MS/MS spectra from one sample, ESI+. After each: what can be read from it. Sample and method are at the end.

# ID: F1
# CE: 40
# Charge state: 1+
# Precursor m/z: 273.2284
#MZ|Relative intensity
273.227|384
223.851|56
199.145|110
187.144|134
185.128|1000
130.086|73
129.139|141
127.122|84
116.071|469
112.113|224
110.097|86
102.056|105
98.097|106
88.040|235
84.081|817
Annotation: Likely formula C13H28N4O2 ([M+H]+, ion C13H29N4O2+). Retention time: 19.0 min.
Peaks:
- 84.081 C5H10N+
- 88.040 C3H6NO2+
- 98.097 C6H12N+
- 102.056 C4H8NO2+
- 110.097 C7H12N+
- 112.113 C7H14N+
- 116.071 C5H10NO2+
- 129.139 C7H17N2+
- 130.086 C6H12NO2+
- 185.128 C9H17N2O2+
- 187.144 C9H19N2O2+
- 199.145 C10H19N2O2+
- 273.227 precursor

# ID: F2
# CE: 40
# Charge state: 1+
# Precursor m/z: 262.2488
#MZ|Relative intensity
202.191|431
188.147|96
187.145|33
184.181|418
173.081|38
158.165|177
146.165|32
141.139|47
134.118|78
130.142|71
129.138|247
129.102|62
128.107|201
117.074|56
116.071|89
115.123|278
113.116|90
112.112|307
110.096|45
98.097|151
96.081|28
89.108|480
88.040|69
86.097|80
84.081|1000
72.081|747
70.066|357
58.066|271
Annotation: Low-mass fragments fit 158.165 C8H20N3+, 134.118 C6H16NO2+, 129.138 C7H17N2+, 115.123 C6H15N2+, 112.112 C7H14N+, 98.097 C6H12N+, 89.108 C4H13N2+, 86.097 C5H12N+, 72.081 C4H10N+, 58.066 C3H8N+. Ranked ion formulas (unconfirmed): C13H32N3O2+, score 0.18. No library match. Retention time: 19.0 min.

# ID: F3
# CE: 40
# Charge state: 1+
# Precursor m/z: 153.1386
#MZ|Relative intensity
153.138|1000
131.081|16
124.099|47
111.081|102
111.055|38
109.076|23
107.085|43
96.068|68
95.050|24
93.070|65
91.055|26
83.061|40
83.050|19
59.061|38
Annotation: Ion formula probably C9H17N2+. Retention time: 18.9 min.
Peaks:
- 59.061 C2H7N2+
- 83.061 C4H7N2+
- 93.070 C7H9+
- 107.085 C8H11+
- 109.076 C6H9N2+
- 153.138 precursor

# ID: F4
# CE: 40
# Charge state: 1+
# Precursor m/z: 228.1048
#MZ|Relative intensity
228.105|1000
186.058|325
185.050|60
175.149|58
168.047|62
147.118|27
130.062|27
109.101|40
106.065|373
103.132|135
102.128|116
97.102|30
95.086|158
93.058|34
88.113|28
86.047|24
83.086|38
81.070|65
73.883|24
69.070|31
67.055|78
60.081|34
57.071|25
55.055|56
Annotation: Ion formula probably C11H18NO2S+. The call may need more than this one scan. The spectrum may be mixed. Retention time: 18.9 min.
Peaks:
- 55.055 C4H7+
- 57.071 C4H9+
- 60.081 C3H10N+
- 67.055 C5H7+
- 69.070 C5H9+
- 81.070 C6H9+
- 83.086 C6H11+
- 88.113 C5H14N+
- 95.086 C7H11+
- 97.102 C7H13+
- 106.065 C7H8N+
- 109.101 C8H13+
- 147.118 C11H15+
- 185.050 C8H11NO2S+•
- 186.058 C8H12NO2S+
- 228.105 precursor

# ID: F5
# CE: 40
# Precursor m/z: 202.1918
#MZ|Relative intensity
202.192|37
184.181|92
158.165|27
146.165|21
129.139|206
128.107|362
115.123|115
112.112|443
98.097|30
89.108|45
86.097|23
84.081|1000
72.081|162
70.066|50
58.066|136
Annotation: [M+H]+ of C10H23N3O; best candidate, uncertain: 3-[4-(3-aminopropylamino)butylamino]propanal, NCCCNCCCCNCCC=O. Retention time: 19.0 min.
Ranked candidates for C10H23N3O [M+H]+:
- 3-[4-(3-aminopropylamino)butylamino]propanal, NCCCNCCCCNCCC=O 0.64
- other 0.36
Peaks:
- 58.066 C3H8N+
- 70.066 C4H8N+
- 72.081 C4H10N+
- 84.081 C5H10N+
- 89.108 C4H13N2+
- 112.112 C7H14N+
- 115.123 C6H15N2+
- 128.107 C7H14NO+
- 129.139 C7H17N2+
- 184.181 C10H22N3+
- 202.192 precursor

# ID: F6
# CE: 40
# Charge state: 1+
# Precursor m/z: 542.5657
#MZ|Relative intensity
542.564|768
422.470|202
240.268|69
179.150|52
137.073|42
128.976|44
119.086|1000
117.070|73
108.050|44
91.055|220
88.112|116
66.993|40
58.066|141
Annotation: Ion formula probably C38H72N+. Likely class: Benzene and substituted derivatives. Retention time: 19.0 min.
Peaks:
- 58.066 C3H8N+
- 88.112 C5H14N+
- 91.055 C7H7+
- 117.070 C9H9+
- 119.086 C9H11+
- 240.268 C16H34N+
- 542.564 precursor

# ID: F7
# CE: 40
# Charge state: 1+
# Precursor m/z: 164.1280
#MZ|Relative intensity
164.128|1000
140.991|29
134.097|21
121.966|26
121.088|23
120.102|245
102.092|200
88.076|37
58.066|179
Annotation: Likely tris(2-hydroxyethyl)-methylazanium, C[N+](CCO)(CCO)CCO (C7H18NO3, [M]+). Retention time: 19.0 min.
Ranked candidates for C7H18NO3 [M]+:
- tris(2-hydroxyethyl)-methylazanium, C[N+](CCO)(CCO)CCO 0.74
- other 0.26
Peaks:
- 58.066 C3H8N+
- 88.076 C4H10NO+
- 102.092 C5H12NO+
- 120.102 C5H14NO2+
- 164.128 precursor

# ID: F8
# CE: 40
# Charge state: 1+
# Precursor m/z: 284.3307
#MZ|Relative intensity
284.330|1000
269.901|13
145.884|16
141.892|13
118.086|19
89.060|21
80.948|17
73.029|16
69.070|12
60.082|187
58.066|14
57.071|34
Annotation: The ion is C19H42N+. A better scan would help confirm this. Retention time: 19.0 min.
Peaks:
- 57.071 C4H9+
- 58.066 C3H8N+
- 60.082 C3H10N+
- 69.070 C5H9+
- 284.330 precursor

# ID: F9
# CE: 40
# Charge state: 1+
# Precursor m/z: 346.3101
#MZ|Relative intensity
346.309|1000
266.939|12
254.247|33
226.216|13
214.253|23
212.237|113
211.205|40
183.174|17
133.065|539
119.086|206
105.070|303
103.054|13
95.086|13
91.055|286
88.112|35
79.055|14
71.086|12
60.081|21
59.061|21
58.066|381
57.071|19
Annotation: Likely formula C23H40NO ([M]+, ion C23H40NO+). Retention time: 19.0 min.
Ranked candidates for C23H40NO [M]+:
- CCCCCCCCCCCC[N+](C)(C)Cc1ccc(C(C)=O)cc1 (in silico) 0.20
- dodecyl-dimethyl-[(2R)-1-oxo-1-phenylpropan-2-yl]azanium, CCCCCCCCCCCC[N+](C)(C)C(C)C(=O)c1ccccc1 0.03
- other 0.77
Peaks:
- 58.066 C3H8N+
- 88.112 C5H14N+
- 91.055 C7H7+
- 105.070 C8H9+
- 119.086 C9H11+
- 133.065 C9H9O+
- 211.205 C14H27O+
- 212.237 C14H30N+
- 214.253 C14H32N+
- 346.309 precursor

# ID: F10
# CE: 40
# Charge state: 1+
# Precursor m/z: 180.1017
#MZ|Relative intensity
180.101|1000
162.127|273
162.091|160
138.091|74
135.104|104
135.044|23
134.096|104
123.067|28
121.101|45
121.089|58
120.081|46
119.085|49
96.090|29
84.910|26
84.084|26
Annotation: Likely formula C10H13NO2 ([M+H]+, ion C10H14NO2+). Retention time: 19.0 min.
Peaks:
- 119.085 C9H11+
- 120.081 C8H10N+
- 121.089 C8H11N+•
- 121.101 C9H13+
- 123.067 C7H9NO+•
- 134.096 C9H12N+
- 135.044 C8H7O2+
- 135.104 C9H13N+•
- 138.091 C8H12NO+
- 180.101 precursor

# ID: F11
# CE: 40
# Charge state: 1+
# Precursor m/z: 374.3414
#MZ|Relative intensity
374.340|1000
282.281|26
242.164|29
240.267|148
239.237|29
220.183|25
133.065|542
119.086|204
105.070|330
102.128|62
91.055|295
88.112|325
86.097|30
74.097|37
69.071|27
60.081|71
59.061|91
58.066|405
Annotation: Ranked ion formulas (unconfirmed): C25H44NO+, score 0.94. Top candidate: [M+H]+ of C25H43NO. If C25H44NO+: fragment formulas: 282.281 C18H36NO+, 239.237 C16H31O+, 133.065 C9H9O+, 119.086 C9H11+, 105.070 C8H9+, 102.128 C6H16N+, 91.055 C7H7+, 88.112 C5H14N+, 86.097 C5H12N+, 74.097 C4H12N+, 69.071 C5H9+, 60.081 C3H10N+, 58.066 C3H8N+. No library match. The spectrum may be mixed. Retention time: 19.0 min.

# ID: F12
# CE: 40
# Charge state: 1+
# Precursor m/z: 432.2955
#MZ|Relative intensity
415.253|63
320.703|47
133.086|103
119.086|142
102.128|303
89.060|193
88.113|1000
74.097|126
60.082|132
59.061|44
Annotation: Ranked ion formulas (unconfirmed): C22H42NO7+, score 0.74. If C22H42NO7+: main product ions: 133.086 C6H13O3+, 119.086 C9H11+, 102.128 C6H16N+, 89.060 C4H9O2+, 88.113 C5H14N+, 74.097 C4H12N+, 60.082 C3H10N+. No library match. The spectrum may be mixed. Retention time: 18.9 min.

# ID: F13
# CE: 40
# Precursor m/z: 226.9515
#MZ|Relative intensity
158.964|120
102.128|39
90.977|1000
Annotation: Probably not a sample metabolite as such: salt cluster ion, C3HO4F3Na3+. Retention time: 19.0 min.

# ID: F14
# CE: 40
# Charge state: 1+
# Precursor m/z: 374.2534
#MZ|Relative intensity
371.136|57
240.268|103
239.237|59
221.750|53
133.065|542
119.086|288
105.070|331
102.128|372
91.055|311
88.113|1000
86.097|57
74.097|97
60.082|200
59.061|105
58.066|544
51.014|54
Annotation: Ion formula probably C19H36NO6+. The spectrum may be mixed. Retention time: 18.9 min.
Peaks:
- 58.066 C3H8N+
- 60.082 C3H10N+
- 74.097 C4H12N+
- 86.097 C5H12N+
- 88.113 C5H14N+
- 91.055 C7H7+
- 102.128 C6H16N+
- 105.070 C8H9+
- 119.086 C9H11+
- 133.065 C9H9O+
- 239.237 C16H31O+
- 240.268 C16H34N+

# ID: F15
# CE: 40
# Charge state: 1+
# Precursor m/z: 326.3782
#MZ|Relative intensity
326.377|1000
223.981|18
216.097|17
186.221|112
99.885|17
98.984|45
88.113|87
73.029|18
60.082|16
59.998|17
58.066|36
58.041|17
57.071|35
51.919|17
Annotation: Likely Didecyl-dimethylammonium, CCCCCCCCCC[N+](C)(C)CCCCCCCCCC or a close isomer (C22H48N, [M]+). Retention time: 19.0 min.
Ranked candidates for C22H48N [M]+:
- Didecyl-dimethylammonium, CCCCCCCCCC[N+](C)(C)CCCCCCCCCC 0.84
- other 0.16
Peaks:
- 57.071 C4H9+
- 58.066 C3H8N+
- 60.082 C3H10N+
- 88.113 C5H14N+
- 186.221 C12H28N+
- 326.377 precursor

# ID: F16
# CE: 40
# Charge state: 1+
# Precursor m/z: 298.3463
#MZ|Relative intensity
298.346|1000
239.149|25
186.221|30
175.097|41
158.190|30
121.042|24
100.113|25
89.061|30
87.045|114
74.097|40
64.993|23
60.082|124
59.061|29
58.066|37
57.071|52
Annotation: The ion is C20H44N+. Likely class: Organonitrogen compounds. Retention time: 19.0 min.
Ranked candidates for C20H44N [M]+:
- heptadecyl(trimethyl)azanium, CCCCCCCCCCCCCCCCC[N+](C)(C)C 0.19
- other 0.81
Peaks:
- 57.071 C4H9+
- 58.066 C3H8N+
- 60.082 C3H10N+
- 74.097 C4H12N+
- 100.113 C6H14N+
- 158.190 C10H24N+
- 186.221 C12H28N+
- 298.346 precursor

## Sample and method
Source: Mus musculus
Instrument: Thermo Q Exactive Plus Orbitrap
Material: heart
Genotype: Fgf21 floxed control (wild type)
Time: 2 weeks post-surgery
Treatment: sham surgery (control)
Method: positive ion mode, reversed phase C18
Project: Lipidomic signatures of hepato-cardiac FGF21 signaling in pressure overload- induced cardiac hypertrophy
